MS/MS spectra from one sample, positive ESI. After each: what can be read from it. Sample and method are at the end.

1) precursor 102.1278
mz=58.0650 int=100 (C3H8N+)
mz=102.1281 int=49 (C6H16N+ precursor)
mz=74.0968 int=35 (C4H12N+)
mz=46.0657 int=29 (C2H8N+)
mz=72.9371 int=22
mz=73.9377 int=17
mz=44.0501 int=17 (C2H6N+)
mz=72.0796 int=12 (C4H10N+)
mz=71.9514 int=9
mz=41.0387 int=8 (C3H5+)
Annotation?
Likely Triethylamine, CCN(CC)CC (C6H15N, [M+H]+).
Structure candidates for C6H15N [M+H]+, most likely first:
- Triethylamine, CCN(CC)CC, p=0.80
- other, p=0.20

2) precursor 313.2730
mz=57.0701 int=100 (C4H9+)
mz=71.0855 int=49 (C5H11+)
mz=313.2728 int=40 (C19H37O3+ precursor)
mz=85.1013 int=37 (C6H13+)
mz=95.0859 int=21 (C7H11+)
mz=43.0545 int=19 (C3H7+)
mz=81.0706 int=18 (C6H9+)
mz=83.0857 int=18 (C6H11+)
mz=57.0343 int=16 (C3H5O+)
mz=69.0693 int=14 (C5H9+)
Annotation?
Likely the lipid MG 16:0 (C19H38O4, [M+H-H2O]+).

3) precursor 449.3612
mz=431.3482 int=100 (C28H47O3+)
mz=413.3398 int=79 (C28H45O2+)
mz=389.3376 int=45
mz=449.3571 int=40 (C28H49O4+ precursor)
mz=371.3274 int=28
mz=395.3288 int=27 (C28H43O+)
mz=147.0798 int=25 (C10H11O+)
mz=193.1205 int=25
mz=69.0695 int=25 (C5H9+)
mz=149.1322 int=23 (C11H17+)
What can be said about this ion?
Ion formula probably C28H49O4+.

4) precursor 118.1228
mz=59.0732 int=100
mz=58.0654 int=73 (C3H8N+)
mz=44.0502 int=54 (C2H6N+)
mz=72.0810 int=39 (C4H10N+)
mz=100.1113 int=22 (C6H14N+)
mz=45.0341 int=19 (C2H5O+)
mz=118.1216 int=16 (C6H16NO+ precursor)
mz=74.0962 int=9 (C4H12N+)
mz=71.9289 int=4
mz=55.9346 int=3
What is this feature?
Likely N,N-Diethylethanolamine, CCN(CC)CCO (C6H15NO, [M+H]+).
Structure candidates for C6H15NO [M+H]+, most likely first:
- N,N-Diethylethanolamine, CCN(CC)CCO, p=0.80
- other, p=0.20

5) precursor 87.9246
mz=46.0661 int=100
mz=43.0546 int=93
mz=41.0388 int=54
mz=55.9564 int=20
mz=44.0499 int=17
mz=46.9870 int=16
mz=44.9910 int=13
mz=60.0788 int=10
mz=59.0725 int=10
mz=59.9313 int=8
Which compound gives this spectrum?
No formula scored well. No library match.

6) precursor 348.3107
mz=313.2707 int=100
mz=95.0857 int=84 (C7H11+)
mz=83.0855 int=78 (C6H11+)
mz=123.1172 int=73 (C9H15+)
mz=57.0697 int=66 (C4H9+)
mz=71.0858 int=64 (C5H11+)
mz=239.2357 int=48 (C16H31O+)
mz=85.1018 int=35 (C6H13+)
mz=111.1159 int=32 (C8H15+)
mz=109.1005 int=22 (C8H13+)
Best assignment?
Ion formula C19H42NO4+; adduct and structure open.

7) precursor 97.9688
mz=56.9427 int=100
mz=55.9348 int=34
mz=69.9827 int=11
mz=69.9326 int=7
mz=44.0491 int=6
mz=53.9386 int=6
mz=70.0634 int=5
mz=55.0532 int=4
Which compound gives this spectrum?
Likely inorganic or metal-containing ion.

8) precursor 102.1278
mz=58.0658 int=100 (C3H8N+)
mz=74.0968 int=63 (C4H12N+)
mz=102.1268 int=47 (C6H16N+ precursor)
mz=46.0656 int=39 (C2H8N+)
mz=72.0815 int=32 (C4H10N+)
mz=73.9373 int=20
mz=46.0286 int=11
mz=69.9415 int=6
mz=41.0373 int=6
mz=56.9374 int=5
Annotation?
Likely Triethylamine, CCN(CC)CC (C6H15N, [M+H]+).
Structure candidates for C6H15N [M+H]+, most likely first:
- Triethylamine, CCN(CC)CC, p=0.79
- other, p=0.21

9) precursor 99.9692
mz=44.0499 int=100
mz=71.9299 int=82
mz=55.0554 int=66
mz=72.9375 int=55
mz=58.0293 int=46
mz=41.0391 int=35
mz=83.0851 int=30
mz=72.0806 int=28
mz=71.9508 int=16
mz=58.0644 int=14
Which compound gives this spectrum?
No formula scored well. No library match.

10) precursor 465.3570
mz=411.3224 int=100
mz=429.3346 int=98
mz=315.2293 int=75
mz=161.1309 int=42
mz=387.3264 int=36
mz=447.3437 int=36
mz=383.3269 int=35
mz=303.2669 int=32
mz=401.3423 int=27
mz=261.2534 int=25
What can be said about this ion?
Ion formula C28H49O5+; adduct and structure open.

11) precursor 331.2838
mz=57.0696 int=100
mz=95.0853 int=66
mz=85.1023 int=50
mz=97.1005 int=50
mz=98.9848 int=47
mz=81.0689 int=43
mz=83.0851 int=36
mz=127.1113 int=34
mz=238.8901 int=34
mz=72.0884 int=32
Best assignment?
Ion formula C19H39O4+; adduct and structure open.

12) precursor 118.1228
mz=59.0733 int=100
mz=58.0655 int=91 (C3H8N+)
mz=44.0502 int=82 (C2H6N+)
mz=72.0810 int=46 (C4H10N+)
mz=100.1119 int=44 (C6H14N+)
mz=45.0337 int=25 (C2H5O+)
mz=74.0963 int=21 (C4H12N+)
mz=118.1219 int=18 (C6H16NO+ precursor)
mz=46.0653 int=6 (C2H8N+)
mz=71.9300 int=4
What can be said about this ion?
Likely N,N-Diethylethanolamine, CCN(CC)CCO (C6H15NO, [M+H]+).
Structure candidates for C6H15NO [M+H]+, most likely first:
- N,N-Diethylethanolamine, CCN(CC)CCO, p=0.80
- other, p=0.20

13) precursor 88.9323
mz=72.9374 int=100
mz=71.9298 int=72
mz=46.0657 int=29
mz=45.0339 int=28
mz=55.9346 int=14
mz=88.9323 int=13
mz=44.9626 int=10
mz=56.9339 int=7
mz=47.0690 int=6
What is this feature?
Likely inorganic or metal-containing ion.

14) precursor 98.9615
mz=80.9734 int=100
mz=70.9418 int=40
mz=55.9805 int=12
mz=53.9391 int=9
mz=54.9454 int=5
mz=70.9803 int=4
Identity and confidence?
Likely inorganic or metal-containing ion.

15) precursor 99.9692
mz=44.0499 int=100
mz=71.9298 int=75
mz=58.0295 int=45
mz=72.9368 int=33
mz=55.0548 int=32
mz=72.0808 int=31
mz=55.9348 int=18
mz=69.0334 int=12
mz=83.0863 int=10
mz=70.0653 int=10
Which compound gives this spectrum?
No formula scored well. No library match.

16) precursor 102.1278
mz=58.0655 int=100 (C3H8N+)
mz=46.0654 int=66 (C2H8N+)
mz=74.0963 int=54 (C4H12N+)
mz=102.1269 int=35 (C6H16N+ precursor)
mz=46.0289 int=35
mz=72.0807 int=14 (C4H10N+)
mz=72.9357 int=11
mz=83.9288 int=10
mz=72.0427 int=9
mz=45.0342 int=9
What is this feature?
Likely Triethylamine, CCN(CC)CC (C6H15N, [M+H]+).
Structure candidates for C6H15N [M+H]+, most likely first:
- Triethylamine, CCN(CC)CC, p=0.79
- other, p=0.21

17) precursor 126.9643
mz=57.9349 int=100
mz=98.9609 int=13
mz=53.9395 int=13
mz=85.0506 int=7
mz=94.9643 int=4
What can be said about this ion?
Likely inorganic or metal-containing ion.

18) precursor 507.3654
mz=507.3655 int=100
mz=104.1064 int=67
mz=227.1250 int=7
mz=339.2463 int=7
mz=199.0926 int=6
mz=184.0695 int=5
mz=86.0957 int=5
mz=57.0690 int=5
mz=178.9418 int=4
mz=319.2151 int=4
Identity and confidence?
Small ions: 104.1064 C5H14NO+, 86.0957 C5H12N+, 57.0690 C4H9+. Commonly read as 104.1064 (choline), though other structures fit. No formula scored well. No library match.

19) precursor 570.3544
mz=570.3522 int=100 (C28H54NNaO7P+ precursor)
mz=104.1067 int=87 (C5H14NO+)
mz=511.2783 int=67 (C25H45NaO7P+)
mz=512.2825 int=7
mz=86.0960 int=7 (C5H12N+)
mz=365.2983 int=5
mz=388.2779 int=5
mz=261.1698 int=4
mz=184.0704 int=4
mz=146.9809 int=4 (C2H5NaO4P+)
Which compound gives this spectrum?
Tentatively the lipid LPC 20:2 (C28H54NO7P, [M+Na]+).

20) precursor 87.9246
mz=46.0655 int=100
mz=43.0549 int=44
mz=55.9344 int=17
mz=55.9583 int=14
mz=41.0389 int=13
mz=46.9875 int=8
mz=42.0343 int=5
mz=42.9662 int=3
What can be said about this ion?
No formula scored well. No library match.

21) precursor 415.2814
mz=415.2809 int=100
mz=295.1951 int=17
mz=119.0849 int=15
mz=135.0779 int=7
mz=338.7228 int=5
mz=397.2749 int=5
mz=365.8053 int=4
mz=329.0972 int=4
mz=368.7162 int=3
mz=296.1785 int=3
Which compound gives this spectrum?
Small ions: 119.0849 C9H11+. No formula scored well. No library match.

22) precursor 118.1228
mz=59.0732 int=100
mz=58.0655 int=68 (C3H8N+)
mz=44.0500 int=44 (C2H6N+)
mz=72.0808 int=30 (C4H10N+)
mz=45.0342 int=23 (C2H5O+)
mz=100.1125 int=22 (C6H14N+)
mz=118.1220 int=14 (C6H16NO+ precursor)
mz=74.0966 int=13 (C4H12N+)
mz=72.9367 int=5
mz=46.0661 int=4
Best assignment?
Likely N,N-Diethylethanolamine, CCN(CC)CCO (C6H15NO, [M+H]+).
Structure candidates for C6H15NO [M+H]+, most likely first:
- N,N-Diethylethanolamine, CCN(CC)CCO, p=0.80
- other, p=0.20

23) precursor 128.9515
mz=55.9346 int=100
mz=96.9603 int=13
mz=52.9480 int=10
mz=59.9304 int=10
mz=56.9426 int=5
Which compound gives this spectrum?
Likely inorganic or metal-containing ion.

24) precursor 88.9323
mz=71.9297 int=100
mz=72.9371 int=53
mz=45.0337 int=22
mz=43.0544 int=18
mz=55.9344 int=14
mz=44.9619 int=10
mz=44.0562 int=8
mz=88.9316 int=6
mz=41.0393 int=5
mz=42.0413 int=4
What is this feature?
Likely inorganic or metal-containing ion.

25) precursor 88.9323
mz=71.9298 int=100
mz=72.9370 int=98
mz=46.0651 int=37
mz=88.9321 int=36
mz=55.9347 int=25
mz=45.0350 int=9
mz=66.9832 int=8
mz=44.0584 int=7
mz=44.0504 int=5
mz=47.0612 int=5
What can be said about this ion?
Likely inorganic or metal-containing ion.

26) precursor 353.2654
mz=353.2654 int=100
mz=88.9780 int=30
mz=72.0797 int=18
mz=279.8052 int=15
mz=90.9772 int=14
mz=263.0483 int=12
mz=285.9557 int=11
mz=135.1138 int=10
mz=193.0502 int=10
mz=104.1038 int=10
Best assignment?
Small ions: 72.0797 C4H10N+. No formula scored well. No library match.

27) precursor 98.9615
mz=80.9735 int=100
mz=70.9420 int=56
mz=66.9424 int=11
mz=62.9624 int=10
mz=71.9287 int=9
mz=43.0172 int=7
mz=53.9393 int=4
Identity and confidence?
Likely inorganic or metal-containing ion.

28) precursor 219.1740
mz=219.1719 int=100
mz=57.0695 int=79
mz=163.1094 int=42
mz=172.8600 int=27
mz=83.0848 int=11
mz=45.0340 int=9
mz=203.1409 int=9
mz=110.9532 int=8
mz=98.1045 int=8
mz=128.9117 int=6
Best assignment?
Small ions: 83.0848 C6H11+, 57.0695 C4H9+, 45.0340 C2H5O+. No formula scored well. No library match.

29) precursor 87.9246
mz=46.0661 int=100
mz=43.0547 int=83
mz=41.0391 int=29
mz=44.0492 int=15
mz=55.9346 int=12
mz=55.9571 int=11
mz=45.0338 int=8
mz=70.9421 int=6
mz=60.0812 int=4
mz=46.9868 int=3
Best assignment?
No formula scored well. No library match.

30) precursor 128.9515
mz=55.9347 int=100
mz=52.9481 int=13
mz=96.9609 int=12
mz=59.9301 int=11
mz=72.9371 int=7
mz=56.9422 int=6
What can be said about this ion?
Likely inorganic or metal-containing ion.

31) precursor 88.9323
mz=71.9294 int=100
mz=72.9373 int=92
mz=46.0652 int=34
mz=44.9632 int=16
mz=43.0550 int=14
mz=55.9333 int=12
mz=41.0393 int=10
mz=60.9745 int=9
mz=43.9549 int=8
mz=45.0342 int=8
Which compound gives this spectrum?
Likely iron adduct ion: FeHO2+.

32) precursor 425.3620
mz=389.3399 int=100 (C26H45O2+)
mz=390.3405 int=22
mz=139.1093 int=11
mz=123.1168 int=10 (C9H15+)
mz=371.3287 int=8 (C26H43O+)
mz=97.1006 int=8 (C7H13+)
mz=350.1469 int=6
mz=173.1345 int=6
mz=181.1184 int=6
mz=264.1963 int=6
What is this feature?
Likely formula C26H48O4 ([M+H]+, ion C26H49O4+). Likely class: Fatty Acyls.

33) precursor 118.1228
mz=59.0731 int=100
mz=58.0654 int=79 (C3H8N+)
mz=72.0809 int=52 (C4H10N+)
mz=44.0500 int=40 (C2H6N+)
mz=100.1120 int=32 (C6H14N+)
mz=45.0339 int=23 (C2H5O+)
mz=118.1217 int=13 (C6H16NO+ precursor)
mz=74.0959 int=8 (C4H12N+)
mz=55.9340 int=6
mz=72.9359 int=5
Best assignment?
Likely N,N-Diethylethanolamine, CCN(CC)CCO (C6H15NO, [M+H]+).
Structure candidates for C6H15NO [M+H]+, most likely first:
- N,N-Diethylethanolamine, CCN(CC)CCO, p=0.80
- other, p=0.20

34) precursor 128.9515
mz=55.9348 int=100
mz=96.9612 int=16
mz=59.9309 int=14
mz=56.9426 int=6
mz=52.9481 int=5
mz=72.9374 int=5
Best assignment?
Likely inorganic or metal-containing ion.

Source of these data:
Organism: Homo sapiens
Mass spectrometer: 6545 Q-TOF LC/MS
Title: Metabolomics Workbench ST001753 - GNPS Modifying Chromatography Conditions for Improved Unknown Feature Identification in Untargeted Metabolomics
